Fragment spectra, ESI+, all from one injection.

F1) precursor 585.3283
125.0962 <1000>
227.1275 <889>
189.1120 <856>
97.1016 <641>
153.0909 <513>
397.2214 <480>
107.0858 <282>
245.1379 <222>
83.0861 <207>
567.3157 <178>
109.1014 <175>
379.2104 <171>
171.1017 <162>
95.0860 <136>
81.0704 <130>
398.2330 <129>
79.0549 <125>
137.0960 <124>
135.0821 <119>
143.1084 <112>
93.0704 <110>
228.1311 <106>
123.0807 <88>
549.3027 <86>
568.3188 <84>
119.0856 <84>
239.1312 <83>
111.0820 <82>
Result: Best ion formula, uncertain: C30H49O11+. tR 4.9 min.
Peak formulas, by exact mass: 79.0549: C6H7+ | 81.0704: C6H9+ | 83.0861: C6H11+ | 93.0704: C7H9+ | 95.0860: C7H11+ | 97.1016: C7H13+ | 107.0858: C8H11+ | 109.1014: C8H13+ | 119.0856: C9H11+ | 123.0807: C8H11O+ | 125.0962: C8H13O+ | 137.0960: C9H13O+ | 153.0909: C9H13O2+ | 171.1017: C9H15O3+ | 189.1120: C9H17O4+ | 227.1275: C12H19O4+ | 245.1379: C12H21O5+ | 379.2104: C21H31O6+ | 397.2214: C21H33O7+ loss of C9H16O4 | 567.3157: C30H47O10+ loss of H2O

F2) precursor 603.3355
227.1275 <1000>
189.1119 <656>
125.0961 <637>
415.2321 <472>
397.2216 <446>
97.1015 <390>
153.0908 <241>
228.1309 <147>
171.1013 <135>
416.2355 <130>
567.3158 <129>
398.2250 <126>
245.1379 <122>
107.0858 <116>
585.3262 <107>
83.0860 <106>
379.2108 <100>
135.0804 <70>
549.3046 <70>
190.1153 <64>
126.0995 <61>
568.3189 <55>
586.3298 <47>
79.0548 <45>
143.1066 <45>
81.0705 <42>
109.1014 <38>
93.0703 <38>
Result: Best ion formula, uncertain: C30H51O12+. tR 4.9 min.
Peak formulas, by exact mass: 79.0548: C6H7+ | 81.0705: C6H9+ | 83.0860: C6H11+ | 97.1015: C7H13+ | 107.0858: C8H11+ | 125.0961: C8H13O+ | 135.0804: C9H11O+ | 143.1066: C8H15O2+ | 153.0908: C9H13O2+ | 171.1013: C9H15O3+ | 189.1119: C9H17O4+ | 227.1275: C12H19O4+ | 245.1379: C12H21O5+ | 379.2108: C21H31O6+ | 397.2216: C21H33O7+ | 415.2321: C21H35O8+ loss of C9H16O4 | 549.3046: C30H45O9+ loss of 3 H2O | 567.3158: C30H47O10+ loss of 2 H2O | 585.3262: C30H49O11+ loss of H2O

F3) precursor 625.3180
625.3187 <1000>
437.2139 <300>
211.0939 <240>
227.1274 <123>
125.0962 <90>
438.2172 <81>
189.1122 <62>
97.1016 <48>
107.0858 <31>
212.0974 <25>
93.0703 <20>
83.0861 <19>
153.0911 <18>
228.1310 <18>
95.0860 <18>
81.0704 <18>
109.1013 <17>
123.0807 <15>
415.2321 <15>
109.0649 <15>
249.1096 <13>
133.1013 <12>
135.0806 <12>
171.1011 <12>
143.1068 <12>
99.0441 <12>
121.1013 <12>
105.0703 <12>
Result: Best ion formula, uncertain: C30H50NaO12+. tR 4.9 min.
Peak formulas, by exact mass: 81.0704: C6H9+ | 83.0861: C6H11+ | 93.0703: C7H9+ | 95.0860: C7H11+ | 97.1016: C7H13+ | 107.0858: C8H11+ | 109.0649: C7H9O+ | 109.1013: C8H13+ | 123.0807: C8H11O+ | 125.0962: C8H13O+ | 133.1013: C10H13+ | 135.0806: C9H11O+ | 143.1068: C8H15O2+ | 153.0911: C9H13O2+ | 171.1011: C9H15O3+ | 189.1122: C9H17O4+ | 211.0939: C9H16NaO4+ | 227.1274: C12H19O4+ | 249.1096: C12H18NaO4+ | 437.2139: C21H34NaO8+ loss of C9H16O4 | 625.3187: precursor

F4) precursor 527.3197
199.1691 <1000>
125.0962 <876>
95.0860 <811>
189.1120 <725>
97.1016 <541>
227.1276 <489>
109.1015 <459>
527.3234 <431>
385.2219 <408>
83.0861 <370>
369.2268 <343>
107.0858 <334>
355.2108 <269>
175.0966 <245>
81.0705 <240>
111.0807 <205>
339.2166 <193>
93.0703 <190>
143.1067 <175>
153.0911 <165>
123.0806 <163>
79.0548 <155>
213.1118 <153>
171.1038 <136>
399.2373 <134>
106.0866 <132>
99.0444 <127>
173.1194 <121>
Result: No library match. No formula scored well. Small ions: 143.1067 C8H15O2+, 125.0962 C8H13O+, 123.0806 C8H11O+, 111.0807 C7H11O+, 109.1015 C8H13+, 107.0858 C8H11+, 106.0866 C4H12NO2+, 99.0444 C5H7O2+, 97.1016 C7H13+, 95.0860 C7H11+, 93.0703 C7H9+, 83.0861 C6H11+, 81.0705 C6H9+, 79.0548 C6H7+. tR 4.9 min.

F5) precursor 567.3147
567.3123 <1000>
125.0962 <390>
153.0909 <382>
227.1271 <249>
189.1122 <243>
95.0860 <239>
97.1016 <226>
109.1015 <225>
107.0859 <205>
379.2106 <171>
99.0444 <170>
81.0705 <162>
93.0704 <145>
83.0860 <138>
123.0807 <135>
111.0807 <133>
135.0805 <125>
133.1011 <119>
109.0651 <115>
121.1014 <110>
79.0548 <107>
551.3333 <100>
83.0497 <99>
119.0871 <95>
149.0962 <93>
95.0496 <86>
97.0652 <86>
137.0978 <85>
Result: Ion C28H48NaO10+, likely [M+Na]+ of C28H48O10; structure open. This ion alone may not settle the call. tR 4.9 min.
Peak formulas, by exact mass: 79.0548: C6H7+ | 81.0705: C6H9+ | 83.0497: C5H7O+ | 83.0860: C6H11+ | 93.0704: C7H9+ | 95.0496: C6H7O+ | 95.0860: C7H11+ | 97.0652: C6H9O+ | 97.1016: C7H13+ | 99.0444: C5H7O2+ | 107.0859: C8H11+ | 109.0651: C7H9O+ | 109.1015: C8H13+ | 111.0807: C7H11O+ | 121.1014: C9H13+ | 123.0807: C8H11O+ | 125.0962: C8H13O+ | 133.1011: C10H13+ | 135.0805: C9H11O+ | 149.0962: C10H13O+ | 153.0909: C9H13O2+ | 189.1122: C9H17O4+ | 227.1271: C12H19O4+ | 567.3123: precursor

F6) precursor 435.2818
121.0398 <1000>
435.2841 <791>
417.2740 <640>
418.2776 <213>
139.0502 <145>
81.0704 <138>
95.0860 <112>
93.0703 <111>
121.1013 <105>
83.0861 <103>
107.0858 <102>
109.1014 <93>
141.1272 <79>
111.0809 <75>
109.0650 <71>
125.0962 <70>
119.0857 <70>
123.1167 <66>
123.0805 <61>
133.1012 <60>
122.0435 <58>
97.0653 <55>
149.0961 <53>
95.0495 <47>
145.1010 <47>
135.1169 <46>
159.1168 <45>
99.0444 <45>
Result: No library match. No formula scored well. Small ions: 149.0961 C10H13O+, 141.1272 C9H17O+, 139.0502 C6H7N2O2+, 133.1012 C10H13+, 125.0962 C8H13O+, 123.1167 C9H15+, 123.0805 C8H11O+, 121.1013 C9H13+, 119.0857 C9H11+, 111.0809 C7H11O+, 109.1014 C8H13+, 109.0650 C7H9O+, 107.0858 C8H11+, 97.0653 C6H9O+, 95.0860 C7H11+, 93.0703 C7H9+, 83.0861 C6H11+, 81.0704 C6H9+. tR 4.9 min.

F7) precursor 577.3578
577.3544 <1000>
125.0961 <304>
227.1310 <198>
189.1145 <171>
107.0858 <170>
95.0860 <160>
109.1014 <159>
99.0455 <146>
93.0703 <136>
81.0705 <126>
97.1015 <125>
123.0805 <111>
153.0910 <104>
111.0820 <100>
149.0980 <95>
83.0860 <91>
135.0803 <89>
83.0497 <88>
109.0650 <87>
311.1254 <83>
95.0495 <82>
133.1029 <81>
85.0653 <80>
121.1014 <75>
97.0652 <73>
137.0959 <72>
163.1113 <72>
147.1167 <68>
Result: Tentatively CCCCCCCCC(=O)OCCOCCOCCOCCOCCOCCOCCOCCOCCO (C27H54O11, [M+Na]+). This ion alone may not settle the call. tR 4.9 min.
Peak formulas, by exact mass: 81.0705: C6H9+ | 83.0497: C5H7O+ | 83.0860: C6H11+ | 85.0653: C5H9O+ | 93.0703: C7H9+ | 95.0495: C6H7O+ | 95.0860: C7H11+ | 97.0652: C6H9O+ | 97.1015: C7H13+ | 107.0858: C8H11+ | 109.0650: C7H9O+ | 109.1014: C8H13+ | 121.1014: C9H13+ | 123.0805: C8H11O+ | 125.0961: C8H13O+ | 135.0803: C9H11O+ | 137.0959: C9H13O+ | 147.1167: C11H15+ | 153.0910: C9H13O2+ | 163.1113: C11H15O+ | 577.3544: precursor

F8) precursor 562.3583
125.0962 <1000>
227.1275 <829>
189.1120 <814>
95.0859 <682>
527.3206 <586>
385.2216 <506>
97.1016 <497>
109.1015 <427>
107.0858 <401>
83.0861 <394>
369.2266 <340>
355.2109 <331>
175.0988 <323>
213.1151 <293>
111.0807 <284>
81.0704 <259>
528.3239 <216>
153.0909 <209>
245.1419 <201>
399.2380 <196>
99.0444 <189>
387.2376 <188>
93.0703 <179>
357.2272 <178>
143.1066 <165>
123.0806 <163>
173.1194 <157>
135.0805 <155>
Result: Best ion formula, uncertain: C28H52NO10+. tR 4.9 min.
Peak formulas, by exact mass: 81.0704: C6H9+ | 83.0861: C6H11+ | 93.0703: C7H9+ | 95.0859: C7H11+ | 97.1016: C7H13+ | 99.0444: C5H7O2+ | 107.0858: C8H11+ | 109.1015: C8H13+ | 111.0807: C7H11O+ | 123.0806: C8H11O+ | 125.0962: C8H13O+ | 135.0805: C9H11O+ | 143.1066: C8H15O2+ | 153.0909: C9H13O2+ | 173.1194: C12H15N+• | 175.0988: C11H13NO+• | 189.1120: C9H17O4+ | 213.1151: C14H15NO+• | 227.1275: C12H19O4+ | 245.1419: C15H19NO2+• | 355.2109: C19H31O6+ | 357.2272: C19H33O6+ | 369.2266: C20H33O6+ loss of C8H19NO4 | 385.2216: C20H33O7+ loss of C8H19NO3 | 387.2376: C20H35O7+ loss of C8H17NO3 | 399.2380: C21H35O7+ loss of C7H17NO3 | 527.3206: C28H47O9+ loss of H2O + NH3

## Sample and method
Sample origin: Homo sapiens
MS platform: Q Exactive
Preparation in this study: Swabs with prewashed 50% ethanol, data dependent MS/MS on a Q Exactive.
Run details: extract: 50% ethanol swab; material: skin or object surface swab
Title: MS Group 4 Person 4.1 through 4.4
